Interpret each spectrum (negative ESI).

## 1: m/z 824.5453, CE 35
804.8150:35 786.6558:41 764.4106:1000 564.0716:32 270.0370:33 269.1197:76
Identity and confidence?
Ion formula probably C43H80NNaO10P-. This ion alone may not settle the call. Much of the strong signal is not assigned to this ion. RT = 89.8 min

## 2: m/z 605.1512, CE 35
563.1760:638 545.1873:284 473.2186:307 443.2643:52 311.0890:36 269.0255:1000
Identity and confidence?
Ion formula probably C28H29O15-. This scan alone may not settle the call. Much of the strong signal is not assigned to this ion. RT = 88.7 min

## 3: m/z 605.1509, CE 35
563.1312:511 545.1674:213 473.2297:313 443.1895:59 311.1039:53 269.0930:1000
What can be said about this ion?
Ion formula probably C28H29O15-. This scan alone may not settle the call. Much of the strong signal is not assigned to this ion. RT = 90.2 min

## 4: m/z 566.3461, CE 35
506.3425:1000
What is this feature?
Ion formula probably C27H53NO9P-. This scan alone may not settle the call. RT = 89.5 min

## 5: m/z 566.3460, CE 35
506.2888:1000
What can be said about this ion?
Ion formula probably C27H53NO9P-. This scan alone may not settle the call. RT = 88.1 min.
Peak assignments: 506.2888 C24H45NO8P- (C3H8O lost)

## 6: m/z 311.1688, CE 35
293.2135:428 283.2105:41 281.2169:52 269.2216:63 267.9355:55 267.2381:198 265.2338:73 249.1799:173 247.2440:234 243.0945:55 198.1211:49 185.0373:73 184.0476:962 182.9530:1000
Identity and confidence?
Ion formula probably C17H27O3S-. This scan alone may not settle the call. Much of the strong signal is not assigned to this ion. RT = 88.5 min

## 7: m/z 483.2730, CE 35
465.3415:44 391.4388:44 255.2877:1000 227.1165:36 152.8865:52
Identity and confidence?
Ion formula probably C22H44O9P-. Much of the strong signal is not assigned to this ion. RT = 89.6 min

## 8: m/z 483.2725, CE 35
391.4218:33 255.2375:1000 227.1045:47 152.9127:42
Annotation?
Ion formula probably C22H44O9P-. Much of the strong signal is not assigned to this ion. RT = 91.1 min

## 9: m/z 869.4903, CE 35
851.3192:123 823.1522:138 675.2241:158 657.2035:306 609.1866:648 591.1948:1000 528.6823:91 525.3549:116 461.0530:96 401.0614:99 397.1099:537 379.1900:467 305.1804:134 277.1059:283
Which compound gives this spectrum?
Ion formula probably C45H73O16-. This scan alone may not settle the call. RT = 91.4 min.
Peak assignments: 379.1900 C24H27O4-; 397.1099 C25H17O5-; 591.1948 C25H35O16-

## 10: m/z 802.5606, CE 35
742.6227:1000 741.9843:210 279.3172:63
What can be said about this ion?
Composition C43H81NO10P-; not identified further. Much of the strong signal is not assigned to this ion. RT = 89.7 min

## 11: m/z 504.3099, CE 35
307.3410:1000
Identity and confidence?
Ion formula probably C25H47NO7P-. This scan alone may not settle the call. Much of the strong signal is not assigned to this ion. RT = 88.7 min

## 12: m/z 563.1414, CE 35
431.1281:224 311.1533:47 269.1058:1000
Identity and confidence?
Composition C26H27O14-; not identified further. This scan alone may not settle the call. Much of the strong signal is not assigned to this ion. RT = 90.9 min

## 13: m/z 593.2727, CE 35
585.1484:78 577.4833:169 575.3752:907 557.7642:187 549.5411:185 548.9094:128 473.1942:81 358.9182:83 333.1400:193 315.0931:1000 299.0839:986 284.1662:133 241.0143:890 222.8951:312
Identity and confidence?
Ion formula probably C27H46O12P-. RT = 90.7 min

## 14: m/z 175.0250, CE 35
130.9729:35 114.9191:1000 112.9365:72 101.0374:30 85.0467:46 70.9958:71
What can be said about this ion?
Reads as inorganic or metal-containing ion. This scan alone may not settle the call. RT = 88.5 min

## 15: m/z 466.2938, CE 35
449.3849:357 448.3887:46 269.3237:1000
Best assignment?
Ion formula probably C22H45NO7P-. RT = 89.1 min

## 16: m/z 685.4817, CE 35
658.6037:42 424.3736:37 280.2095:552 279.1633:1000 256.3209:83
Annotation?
Ion formula probably C38H70O8P-. This scan alone may not settle the call. Much of the strong signal is not assigned to this ion. RT = 88.5 min

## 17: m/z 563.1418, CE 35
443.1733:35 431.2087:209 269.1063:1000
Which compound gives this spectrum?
Ion formula probably C26H27O14-. This scan alone may not settle the call. Much of the strong signal is not assigned to this ion. RT = 89.1 min

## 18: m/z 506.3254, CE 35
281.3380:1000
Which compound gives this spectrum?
Ion formula probably C25H49NO7P-. This ion alone may not settle the call. Much of the strong signal is not assigned to this ion. RT = 89.9 min

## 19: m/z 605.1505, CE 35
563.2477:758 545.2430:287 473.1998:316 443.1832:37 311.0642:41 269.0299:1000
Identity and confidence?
Ion formula probably C28H29O15-. This scan alone may not settle the call. Much of the strong signal is not assigned to this ion. RT = 91.2 min

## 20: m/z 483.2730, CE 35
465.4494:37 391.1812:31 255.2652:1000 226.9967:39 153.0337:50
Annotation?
Ion formula probably C22H44O9P-. This scan alone may not settle the call. Much of the strong signal is not assigned to this ion. RT = 90.6 min

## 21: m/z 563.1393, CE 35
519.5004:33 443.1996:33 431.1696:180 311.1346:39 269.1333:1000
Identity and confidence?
Ion formula probably C26H27O14-. This scan alone may not settle the call. RT = 88.5 min.
Candidates for C26H28O14 [M-H]-, with the chance of each: Schaftoside, O=c1cc(-c2ccc(O)cc2)oc2c(C3OCC(O)C(O)C3O)c(O)c(C3OC(CO)C(O)C(O)C3O)c(O)c12: 0.16; Isoschaftoside, O=c1cc(-c2ccc(O)cc2)oc2c(C3OC(CO)C(O)C(O)C3O)c(O)c(C3OCC(O)C(O)C3O)c(O)c12: 0.05; Apiin, O=c1cc(-c2ccc(O)cc2)oc2cc(OC3OC(CO)C(O)C(O)C3OC3OCC(O)(CO)C3O)cc(O)c12: 0.04; other: 0.75
Peak assignments: 269.1333 C21H17-; 431.1696 C23H27O8-

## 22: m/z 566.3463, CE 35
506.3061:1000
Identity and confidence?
Ion formula probably C27H53NO9P-. This scan alone may not settle the call. RT = 89.9 min

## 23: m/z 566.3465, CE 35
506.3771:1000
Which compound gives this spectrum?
Ion formula probably C27H53NO9P-. This scan alone may not settle the call. Much of the strong signal is not assigned to this ion. RT = 89.4 min

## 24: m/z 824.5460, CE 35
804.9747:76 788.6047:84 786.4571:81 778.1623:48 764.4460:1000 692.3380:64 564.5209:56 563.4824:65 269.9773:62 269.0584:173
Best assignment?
Ion formula probably C45H79NO10P-. This scan alone may not settle the call. Much of the strong signal is not assigned to this ion. RT = 90.1 min

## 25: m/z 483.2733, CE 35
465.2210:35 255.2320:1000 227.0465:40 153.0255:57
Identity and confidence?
Probably LPG 16:0, C22H45O9P, as [M-H]-. RT = 91.4 min.
Peak assignments: 255.2320 C16H31O2-

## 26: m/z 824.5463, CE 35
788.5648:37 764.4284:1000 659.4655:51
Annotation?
Ion formula probably C45H79NO10P-. This scan alone may not settle the call. Much of the strong signal is not assigned to this ion. RT = 90.7 min

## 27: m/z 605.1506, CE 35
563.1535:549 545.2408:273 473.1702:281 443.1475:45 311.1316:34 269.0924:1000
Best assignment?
Ion formula probably C28H29O15-. This scan alone may not settle the call. Much of the strong signal is not assigned to this ion. RT = 89.8 min

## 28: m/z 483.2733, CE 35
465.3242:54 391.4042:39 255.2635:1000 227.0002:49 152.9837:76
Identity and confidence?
Ion formula probably C22H44O9P-. This scan alone may not settle the call. Much of the strong signal is not assigned to this ion. RT = 90.1 min

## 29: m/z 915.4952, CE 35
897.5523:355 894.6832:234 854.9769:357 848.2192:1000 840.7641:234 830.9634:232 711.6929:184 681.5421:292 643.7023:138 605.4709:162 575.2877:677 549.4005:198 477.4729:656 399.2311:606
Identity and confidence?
Ion formula probably C46H75O18-. This ion alone may not settle the call. Much of the strong signal is not assigned to this ion. RT = 91.4 min

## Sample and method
Listed for the study as a whole: Petroselinum crispum, blank sample
Instrument: LTQ-FT (Thermo Fisher Scientific)
Sample metadata: organism: Petroselinum crispum; cultivar: Paramount; treatment: greenhouse grown
Title: LC-MS analysis of parsley
Repository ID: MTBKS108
